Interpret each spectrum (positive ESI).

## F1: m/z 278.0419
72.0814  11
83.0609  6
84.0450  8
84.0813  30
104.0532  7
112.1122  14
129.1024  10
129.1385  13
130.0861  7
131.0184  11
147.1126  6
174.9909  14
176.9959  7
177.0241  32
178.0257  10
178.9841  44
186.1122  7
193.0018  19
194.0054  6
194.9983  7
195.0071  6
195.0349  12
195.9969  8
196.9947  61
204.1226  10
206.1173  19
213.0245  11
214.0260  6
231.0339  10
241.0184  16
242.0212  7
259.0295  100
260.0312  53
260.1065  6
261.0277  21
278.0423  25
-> Tentative composition C11H13KNO5+. This ion alone may not settle the call. Some main peaks are unassigned, so the spectrum may be mixed. Elutes at 0.4 min.

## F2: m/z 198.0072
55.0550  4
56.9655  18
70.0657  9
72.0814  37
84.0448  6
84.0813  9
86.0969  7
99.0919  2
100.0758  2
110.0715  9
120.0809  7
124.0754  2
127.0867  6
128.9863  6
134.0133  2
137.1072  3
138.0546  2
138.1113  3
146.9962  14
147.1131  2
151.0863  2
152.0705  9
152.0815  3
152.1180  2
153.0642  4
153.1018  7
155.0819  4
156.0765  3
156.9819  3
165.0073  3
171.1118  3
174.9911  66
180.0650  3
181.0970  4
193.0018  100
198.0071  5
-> Likely metal adduct ion. Confidence 0.59. Elutes at 0.4 min.

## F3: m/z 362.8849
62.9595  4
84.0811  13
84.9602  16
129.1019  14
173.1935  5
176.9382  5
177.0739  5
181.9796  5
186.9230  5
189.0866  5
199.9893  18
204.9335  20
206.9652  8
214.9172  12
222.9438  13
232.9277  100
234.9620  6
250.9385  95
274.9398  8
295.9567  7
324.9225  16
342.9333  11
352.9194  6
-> Likely inorganic or metal-containing ion. Confidence 0.80. Elutes at 0.3 min.

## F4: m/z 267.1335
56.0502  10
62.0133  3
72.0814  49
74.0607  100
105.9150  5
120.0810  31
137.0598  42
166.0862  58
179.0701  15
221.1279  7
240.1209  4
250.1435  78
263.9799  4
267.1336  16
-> Likely H-Thr-Phe-OH, CC(O)C(N)C(=O)NC(Cc1ccccc1)C(=O)O or a close isomer (C13H18N2O4, [M+H]+). Likely class: Carboxylic acids and derivatives. Confidence 0.82. Elutes at 0.9 min.
Assigned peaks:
  56.0502 C3H6N+
  72.0814 C4H10N+
  74.0607 C3H8NO+
  120.0810 C8H10N+
  137.0598 C8H9O2+
  166.0862 C9H12NO2+
  179.0701 C10H11O3+ loss of C3H8N2O
  221.1279 C12H17N2O2+ loss of CH2O2
  267.1336 C13H19N2O4+ (precursor)
Candidates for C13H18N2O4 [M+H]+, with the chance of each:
  0.82 H-Thr-Phe-OH, CC(O)C(N)C(=O)NC(Cc1ccccc1)C(=O)O
  0.18 something else

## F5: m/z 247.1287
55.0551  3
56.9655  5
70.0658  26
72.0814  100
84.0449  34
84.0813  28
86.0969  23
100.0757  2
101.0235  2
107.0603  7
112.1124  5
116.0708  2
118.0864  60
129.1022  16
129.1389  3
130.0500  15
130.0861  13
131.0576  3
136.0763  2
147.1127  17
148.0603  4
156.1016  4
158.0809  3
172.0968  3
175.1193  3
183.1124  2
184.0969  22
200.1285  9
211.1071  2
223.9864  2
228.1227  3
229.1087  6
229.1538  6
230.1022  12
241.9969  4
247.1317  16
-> Tentatively gamma-glutamylvaline, CC(C)C(NC(=O)CCC(N)C(=O)O)C(=O)O (C10H18N2O5, [M+H]+). Likely class: Carboxylic acids and derivatives. Confidence 0.64. Elutes at 0.4 min.
Assigned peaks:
  70.0658 C4H8N+
  72.0814 C4H10N+
  84.0449 C4H6NO+
  84.0813 C5H10N+
  86.0969 C5H12N+
  107.0603 C6H7N2+
  112.1124 C7H14N+
  118.0864 C5H12NO2+
  129.1022 C6H13N2O+
  130.0500 C5H8NO3+
  130.0861 C6H12NO2+
  147.1127 C6H15N2O2+
  148.0603 C5H10NO4+ loss of C5H9NO
  156.1016 C8H14NO2+ loss of C2H5NO3
  184.0969 C9H14NO3+ loss of CH5NO2
  230.1022 C10H16NO5+ loss of NH3
  247.1317 C10H19N2O5+ (precursor)
Candidates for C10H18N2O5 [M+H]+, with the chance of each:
  0.64 gamma-glutamylvaline, CC(C)C(NC(=O)CCC(N)C(=O)O)C(=O)O
  0.04 2-amino-5-[[(1S)-1-carboxybutyl]amino]-5-oxopentanoic acid, CCCC(NC(=O)CCC(N)C(=O)O)C(=O)O
  0.32 something else

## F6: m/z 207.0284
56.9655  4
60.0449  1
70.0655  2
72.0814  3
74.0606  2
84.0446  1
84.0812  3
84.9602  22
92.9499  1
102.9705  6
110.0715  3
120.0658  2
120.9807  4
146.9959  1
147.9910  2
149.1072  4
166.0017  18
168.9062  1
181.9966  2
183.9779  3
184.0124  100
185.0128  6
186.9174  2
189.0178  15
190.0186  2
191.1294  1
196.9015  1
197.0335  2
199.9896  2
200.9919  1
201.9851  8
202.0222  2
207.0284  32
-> Likely metal adduct ion. Confidence 0.69. Elutes at 0.3 min.

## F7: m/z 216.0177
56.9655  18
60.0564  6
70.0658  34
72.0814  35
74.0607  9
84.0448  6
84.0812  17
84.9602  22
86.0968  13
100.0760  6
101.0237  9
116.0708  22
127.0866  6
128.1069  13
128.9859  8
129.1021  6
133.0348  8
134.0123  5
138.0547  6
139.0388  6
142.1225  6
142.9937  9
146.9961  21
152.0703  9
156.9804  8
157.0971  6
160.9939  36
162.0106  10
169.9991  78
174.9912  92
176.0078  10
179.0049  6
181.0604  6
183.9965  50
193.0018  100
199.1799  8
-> Small ions: 139.0388 C7H7O3+, 138.0547 C7H8NO2+, 101.0237 C4H5O3+, 84.0448 C4H6NO+, 74.0607 C3H8NO+. Elutes at 0.4 min.

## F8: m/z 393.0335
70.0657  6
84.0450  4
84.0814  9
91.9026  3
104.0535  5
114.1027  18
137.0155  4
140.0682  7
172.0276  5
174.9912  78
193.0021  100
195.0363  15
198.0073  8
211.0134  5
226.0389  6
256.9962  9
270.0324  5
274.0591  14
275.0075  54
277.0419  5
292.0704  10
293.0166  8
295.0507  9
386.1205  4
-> Small ions: 114.1027 C5H12N3+, 84.0814 C5H10N+, 70.0657 C4H8N+. Elutes at 0.4 min.

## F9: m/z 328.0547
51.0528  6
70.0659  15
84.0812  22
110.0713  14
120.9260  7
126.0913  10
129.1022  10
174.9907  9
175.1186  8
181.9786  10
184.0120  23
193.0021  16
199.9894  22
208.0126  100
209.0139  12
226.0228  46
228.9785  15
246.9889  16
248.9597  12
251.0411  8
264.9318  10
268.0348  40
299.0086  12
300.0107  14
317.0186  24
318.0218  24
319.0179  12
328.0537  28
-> Losses from the precursor: C2H4O2 to 268.0348. Small ions: 126.0913 C7H12NO+, 110.0713 C5H8N3+, 84.0812 C5H10N+. Elutes at 0.3 min.

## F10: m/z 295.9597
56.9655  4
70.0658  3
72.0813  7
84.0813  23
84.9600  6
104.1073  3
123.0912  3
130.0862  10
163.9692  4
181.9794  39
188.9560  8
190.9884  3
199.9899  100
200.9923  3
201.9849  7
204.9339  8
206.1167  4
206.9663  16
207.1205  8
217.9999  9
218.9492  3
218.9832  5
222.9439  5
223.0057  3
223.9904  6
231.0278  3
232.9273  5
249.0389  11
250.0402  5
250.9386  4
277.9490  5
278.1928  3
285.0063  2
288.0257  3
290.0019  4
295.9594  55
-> Tentative composition C5H8NNaO8PS+. Some main peaks are unassigned, so the spectrum may be mixed. Elutes at 0.3 min.

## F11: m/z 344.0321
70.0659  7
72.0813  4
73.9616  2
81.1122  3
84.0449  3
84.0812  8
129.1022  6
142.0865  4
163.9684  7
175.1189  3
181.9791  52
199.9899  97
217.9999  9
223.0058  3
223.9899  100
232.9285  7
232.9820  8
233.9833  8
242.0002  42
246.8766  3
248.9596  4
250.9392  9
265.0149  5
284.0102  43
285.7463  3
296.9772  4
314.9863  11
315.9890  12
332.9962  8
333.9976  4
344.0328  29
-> Losses from the precursor: C6H10O5 to 181.9791. Small ions: 129.1022 C6H13N2O+, 84.0812 C5H10N+. Elutes at 0.3 min.

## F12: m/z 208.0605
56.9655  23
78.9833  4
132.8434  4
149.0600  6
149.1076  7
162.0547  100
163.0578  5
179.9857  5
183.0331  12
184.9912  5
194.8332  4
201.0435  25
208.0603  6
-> Likely formula C10H9NO4 ([M+H]+, ion C10H10NO4+). Confidence 0.89. Elutes at 1.4 min.
Assigned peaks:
  149.0600 C9H9O2+ loss of CHNO2
  162.0547 C9H8NO2+ loss of CH2O2
  208.0603 C10H10NO4+ (precursor)
Candidates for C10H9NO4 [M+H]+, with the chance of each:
  0.07 JS-1, O=C(O)C1Cc2cc(O)c(O)cc2C=N1
  0.06 O=C1NC(C(=O)O)Cc2ccc(O)cc21
  0.03 2-(5,6-dihydroxy-1H-indol-3-yl)acetic acid, O=C(O)Cc1c[nH]c2cc(O)c(O)cc12
  0.84 something else

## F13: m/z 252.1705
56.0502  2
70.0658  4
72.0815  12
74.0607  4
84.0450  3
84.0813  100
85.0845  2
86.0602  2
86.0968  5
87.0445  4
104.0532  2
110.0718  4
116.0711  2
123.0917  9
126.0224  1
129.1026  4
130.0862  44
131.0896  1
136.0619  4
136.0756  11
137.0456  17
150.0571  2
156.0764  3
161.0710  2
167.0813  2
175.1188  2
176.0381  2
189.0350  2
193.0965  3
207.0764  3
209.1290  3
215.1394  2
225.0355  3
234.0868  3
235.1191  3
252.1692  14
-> Candidate ion formulas, none certain: C13H22N3O2+ (score 0.51, explains 74%). If C13H22N3O2+: assigned ions: 136.0756 C8H10NO+, 130.0862 C6H12NO2+, 129.1026 C6H13N2O+, 123.0917 C7H11N2+, 110.0718 C5H8N3+, 87.0445 C4H7O2+, 86.0968 C5H12N+, 84.0813 C5H10N+, 74.0607 C3H8NO+, 72.0815 C4H10N+. Elutes at 0.4 min.

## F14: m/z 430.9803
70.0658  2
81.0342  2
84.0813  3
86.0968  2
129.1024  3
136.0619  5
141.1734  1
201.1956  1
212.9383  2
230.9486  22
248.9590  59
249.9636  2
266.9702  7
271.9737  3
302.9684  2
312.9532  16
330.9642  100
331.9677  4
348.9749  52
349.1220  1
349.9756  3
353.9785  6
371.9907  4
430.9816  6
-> Likely inorganic or metal-containing ion. Confidence 0.80. Elutes at 0.4 min.

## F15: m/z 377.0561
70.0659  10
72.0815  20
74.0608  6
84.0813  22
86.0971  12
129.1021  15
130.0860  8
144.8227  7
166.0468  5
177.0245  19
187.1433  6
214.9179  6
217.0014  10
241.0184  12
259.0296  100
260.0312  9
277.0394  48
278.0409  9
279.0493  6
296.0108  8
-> Small ions: 129.1021 C6H13N2O+, 86.0971 C5H12N+, 84.0813 C5H10N+, 74.0608 C3H8NO+, 72.0815 C4H10N+. Elutes at 0.4 min.

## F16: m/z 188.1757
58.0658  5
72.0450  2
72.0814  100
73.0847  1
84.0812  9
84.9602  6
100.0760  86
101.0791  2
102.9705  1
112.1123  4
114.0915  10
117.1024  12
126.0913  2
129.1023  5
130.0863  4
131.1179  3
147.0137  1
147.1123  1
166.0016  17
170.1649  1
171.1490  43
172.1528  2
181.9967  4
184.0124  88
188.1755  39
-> Tentatively N1-Acetylspermidine, CC(=O)NCCCNCCCCN (C9H21N3O, [M+H]+). Likely class: Carboximidic acids and derivatives. Confidence 0.64. Elutes at 0.3 min.
Assigned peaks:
  58.0658 C3H8N+
  72.0814 C4H10N+
  84.0812 C5H10N+
  100.0760 C5H10NO+ loss of C4H12N2
  114.0915 C6H12NO+ loss of C3H10N2
  117.1024 C5H13N2O+ loss of C4H9N
  129.1023 C6H13N2O+ loss of C3H9N
  171.1490 C9H19N2O+ loss of NH3
  188.1755 C9H22N3O+ (precursor)
Candidates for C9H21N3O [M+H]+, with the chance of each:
  0.64 N1-Acetylspermidine, CC(=O)NCCCNCCCCN
  0.05 N8-Acetylspermidine, CC(=O)NCCCCNCCCN
  0.31 something else

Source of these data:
Organism: Rattus norvegicus
Acquired on: Q Exactive
Study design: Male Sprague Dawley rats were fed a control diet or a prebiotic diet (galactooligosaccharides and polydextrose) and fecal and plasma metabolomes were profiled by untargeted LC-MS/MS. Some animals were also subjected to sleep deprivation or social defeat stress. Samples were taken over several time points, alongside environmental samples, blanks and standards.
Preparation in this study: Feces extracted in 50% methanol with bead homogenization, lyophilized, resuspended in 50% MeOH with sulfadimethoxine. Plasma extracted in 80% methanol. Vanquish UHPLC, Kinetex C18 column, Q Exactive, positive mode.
Extract: methanol-water methanol-water (1:1)
Time: time point 4
Latitude and longitude as deposited: 42.06 N, 87.67 W
Treatment: control diet
Strain: Sprague Dawley
Material: feces
Method: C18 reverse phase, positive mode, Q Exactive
Sleep: ad libitum
Dataset: ONR Primary - Stool and Plasma
